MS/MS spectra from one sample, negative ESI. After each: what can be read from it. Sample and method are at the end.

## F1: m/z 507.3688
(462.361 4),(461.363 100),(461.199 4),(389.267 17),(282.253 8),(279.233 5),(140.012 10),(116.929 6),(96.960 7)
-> Ion formula C30H51O6-; adduct and structure open. This scan alone may not settle the call. Elutes at 353 s. CE 30.
Peak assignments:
461.363 C29H49O4- (CH2O2 lost)
279.233 C18H31O2-
140.012 C6H4O4-•

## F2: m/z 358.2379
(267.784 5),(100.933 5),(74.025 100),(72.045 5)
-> Best ion formula, uncertain: C22H32NO3-. Elutes at 354 s. CE 30.
Peak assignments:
74.025 C2H4NO2-
72.045 C3H6NO-

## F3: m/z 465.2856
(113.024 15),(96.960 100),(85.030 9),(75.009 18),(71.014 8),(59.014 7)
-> Formula: undetermined. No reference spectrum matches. The spectrum may be mixed. Elutes at 354 s. CE 30.

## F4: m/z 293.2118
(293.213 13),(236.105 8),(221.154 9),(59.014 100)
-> C18H29O3-; most likely C18H30O3 as [M-H]-. No structure assigned. Elutes at 355 s. CE 30.
Peak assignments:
293.213 C18H29O3- (precursor)
221.154 C14H21O2- (C4H8O lost)
59.014 C2H3O2-

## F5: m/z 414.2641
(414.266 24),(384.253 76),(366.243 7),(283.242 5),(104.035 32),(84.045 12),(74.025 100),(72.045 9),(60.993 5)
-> Likely the lipid FA 22:6 amide of serine (C25H37NO4, [M-H]-). Elutes at 355 s. CE 30.
Peak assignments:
414.266 C25H36NO4- (precursor)
384.253 C24H34NO3- (CH2O lost)
366.243 C24H32NO2- (CH4O2 lost)
283.242 C21H31-
104.035 C3H6NO3-
84.045 C4H6NO-
74.025 C2H4NO2-
72.045 C3H6NO-
60.993 CHO3-

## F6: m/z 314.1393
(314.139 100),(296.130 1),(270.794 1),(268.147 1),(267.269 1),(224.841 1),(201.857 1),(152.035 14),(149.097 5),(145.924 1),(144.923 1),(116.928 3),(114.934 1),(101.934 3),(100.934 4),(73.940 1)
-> C18H20NO4-; most likely C18H21NO4 as [M-H]-. No structure assigned. Elutes at 356 s. CE 30.
Peak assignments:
314.139 C18H20NO4- (precursor)
152.035 C7H6NO3-
149.097 C10H13O-
Chance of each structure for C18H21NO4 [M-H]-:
0.12 Cc1cc([N+](=O)[O-])cc(Cc2cc(C(C)(C)C)ccc2O)c1O (in silico)
0.88 something else

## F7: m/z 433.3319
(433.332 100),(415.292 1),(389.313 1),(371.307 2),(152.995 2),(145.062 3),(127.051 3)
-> Best ion formula, uncertain: C27H45O4-. Another ion of the same compound would help confirm this. Elutes at 356 s. CE 30.

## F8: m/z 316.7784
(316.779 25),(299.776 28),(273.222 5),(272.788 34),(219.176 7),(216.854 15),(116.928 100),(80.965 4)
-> Likely inorganic or metal-containing ion. Elutes at 356 s. CE 30.

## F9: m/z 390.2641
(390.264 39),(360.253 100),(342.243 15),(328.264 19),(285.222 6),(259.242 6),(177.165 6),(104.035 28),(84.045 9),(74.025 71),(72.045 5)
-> Tentatively the lipid FA 20:4 amide of serine (C23H37NO4, [M-H]-). Elutes at 357 s. CE 30.
Peak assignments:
390.264 C23H36NO4- (precursor)
360.253 C22H34NO3- (CH2O lost)
342.243 C22H32NO2- (CH4O2 lost)
328.264 C22H34NO- (CH2O3 lost)
285.222 C20H29O-
259.242 C19H31-
177.165 C13H21-
104.035 C3H6NO3-
84.045 C4H6NO-
74.025 C2H4NO2-
72.045 C3H6NO-

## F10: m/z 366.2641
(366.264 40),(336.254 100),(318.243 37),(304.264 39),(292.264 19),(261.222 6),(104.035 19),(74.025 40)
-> Tentatively the lipid FA 18:2 amide of serine (C21H37NO4, [M-H]-). Elutes at 357 s. CE 30.
Peak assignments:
366.264 C21H36NO4- (precursor)
336.254 C20H34NO3- (CH2O lost)
318.243 C20H32NO2- (CH4O2 lost)
304.264 C20H34NO- (CH2O3 lost)
292.264 C19H34NO- (C2H2O3 lost)
261.222 C18H29O-
104.035 C3H6NO3-
74.025 C2H4NO2-

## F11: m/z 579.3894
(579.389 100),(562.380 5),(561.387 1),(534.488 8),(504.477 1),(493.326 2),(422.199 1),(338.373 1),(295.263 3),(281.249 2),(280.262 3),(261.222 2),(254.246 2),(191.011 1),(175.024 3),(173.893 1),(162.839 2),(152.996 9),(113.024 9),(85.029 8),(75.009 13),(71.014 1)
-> Best ion formula, uncertain: C33H55O8-. Elutes at 357 s. CE 30.
Peak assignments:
579.389 C33H55O8- (precursor)
295.263 C19H35O2-
281.249 C18H33O2-
261.222 C18H29O-
175.024 C6H7O6-
113.024 C5H5O3-
85.029 C4H5O2-
75.009 C2H3O3-
71.014 C3H3O2-

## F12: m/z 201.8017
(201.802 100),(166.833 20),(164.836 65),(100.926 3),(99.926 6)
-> Likely inorganic or metal-containing ion. Elutes at 358 s. CE 30.

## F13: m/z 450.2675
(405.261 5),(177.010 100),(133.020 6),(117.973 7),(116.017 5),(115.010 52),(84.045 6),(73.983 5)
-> Formula: undetermined. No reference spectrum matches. Elutes at 358 s. CE 30.

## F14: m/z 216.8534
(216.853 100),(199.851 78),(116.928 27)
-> Likely inorganic or metal-containing ion. Elutes at 358 s. CE 30.

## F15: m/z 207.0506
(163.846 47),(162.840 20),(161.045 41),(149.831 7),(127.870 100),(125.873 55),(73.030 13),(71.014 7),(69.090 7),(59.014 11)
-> Ion formula C7H11O7-; adduct and structure open. Much of the strong signal is not assigned to this ion. Elutes at 359 s. CE 30.

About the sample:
Sample origin: Mus musculus
Instrument: Thermo Orbitrap Exploris 120
Run details: material: ileal contents; time: 8 weeks; dose: 0 mg/kg; strain: C57BL/6J; treatment: saline control (gavage); extract: 80% methanol-water
Project: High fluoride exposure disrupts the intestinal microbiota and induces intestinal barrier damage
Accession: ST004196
